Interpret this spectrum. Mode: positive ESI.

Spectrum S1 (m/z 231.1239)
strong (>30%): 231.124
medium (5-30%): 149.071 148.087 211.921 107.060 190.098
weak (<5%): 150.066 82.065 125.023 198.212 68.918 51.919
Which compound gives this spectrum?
Ion formula probably C12H15N4O+. (p = 0.74). Elutes at 0.8 min.
Peaks:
- 82.065: C5H8N+
- 107.060: C6H7N2+
- 148.087: C8H10N3+ loss of C4H5NO
- 149.071: C8H9N2O+ loss of C4H6N2
- 150.066: C7H8N3O+ loss of C5H7N
- 190.098: C10H12N3O+ loss of C2H3N
- 231.124: C12H15N4O+ (precursor)

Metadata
Organism: Komagataella phaffii
MS platform: Q Exactive HF
Study design: Untargeted HILIC LC-MS/MS metabolomics of the yeast Komagataella phaffii, acquired in positive ion mode on a Q Exactive HF. The dataset holds a single run and supports no comparison between groups.
Method: HILIC BEH Amide, positive mode, Q Exactive HF, ddMS2
Project: Komagataella phaffii metabolites BEH Amide 10mM HCOONH4 17min
MassIVE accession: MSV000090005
